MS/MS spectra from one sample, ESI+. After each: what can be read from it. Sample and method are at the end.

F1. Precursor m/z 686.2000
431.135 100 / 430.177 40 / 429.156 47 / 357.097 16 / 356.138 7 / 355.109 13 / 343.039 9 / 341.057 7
Likely siloxane background ion. A better scan would help confirm this. Estimated probability 0.91. Observed at 21.5 min.

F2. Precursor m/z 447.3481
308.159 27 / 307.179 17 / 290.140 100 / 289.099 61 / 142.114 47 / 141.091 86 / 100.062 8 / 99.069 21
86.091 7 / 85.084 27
Best ion formula, uncertain: C28H47O4+. Much of the strong signal is not assigned to this ion. Observed at 21.6 min.

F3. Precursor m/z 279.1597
279.156 5 / 149.024 100 C8H5O3+
[M+H]+ of C16H22O4; a weak lead is Dibutyl phthalate, CCCCOC(=O)c1ccccc1C(=O)OCCCC or something close to it. Estimated probability 0.51. Observed at 21.6 min.
Possible structures for C16H22O4 [M+H]+ (probability): Dibutyl phthalate, CCCCOC(=O)c1ccccc1C(=O)OCCCC 0.51 | Diisobutyl phthalate, CC(C)COC(=O)c1ccccc1C(=O)OCC(C)C 0.07 | MEHP, CCCCC(CC)COC(=O)c1ccccc1C(=O)O 0.05 | other 0.37

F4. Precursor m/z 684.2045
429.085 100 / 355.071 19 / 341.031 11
Likely siloxane background ion. A better scan would help confirm this. Estimated probability 0.93. Observed at 21.7 min.

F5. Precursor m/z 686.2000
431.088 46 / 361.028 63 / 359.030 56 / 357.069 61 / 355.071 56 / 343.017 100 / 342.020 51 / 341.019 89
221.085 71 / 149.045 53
Small ions: 149.045 C5H9O5+. Formula: undetermined. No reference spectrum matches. Observed at 21.7 min.

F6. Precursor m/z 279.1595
279.158 10 C16H23O4+ precursor / 149.024 100 C8H5O3+
Likely formula C16H22O4 ([M+H]+, ion C16H23O4+). Class: Benzene and substituted derivatives. Estimated probability 0.83. Observed at 21.8 min.
Possible structures for C16H22O4 [M+H]+ (probability): Dibutyl phthalate, CCCCOC(=O)c1ccccc1C(=O)OCCCC 0.30 | Diisobutyl phthalate, CC(C)COC(=O)c1ccccc1C(=O)OCC(C)C 0.05 | Octyl hydrogen phthalate, CCCCCCCCOC(=O)c1ccccc1C(=O)O 0.04 | other 0.61

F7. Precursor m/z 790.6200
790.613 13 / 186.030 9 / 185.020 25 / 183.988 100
Best ion formula, uncertain: C47H84NO8+. Observed at 21.8 min.

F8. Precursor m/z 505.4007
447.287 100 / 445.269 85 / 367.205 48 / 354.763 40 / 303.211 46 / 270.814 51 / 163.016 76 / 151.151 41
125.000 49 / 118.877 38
Best ion formula, uncertain: C30H53N2O4+. A better scan would help confirm this. Observed at 21.8 min.

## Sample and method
Instrument: LTQ Velos ETD
Sample metadata: run type: pooled QC; method: LC-MS/MS lipidomics, positive mode
Title: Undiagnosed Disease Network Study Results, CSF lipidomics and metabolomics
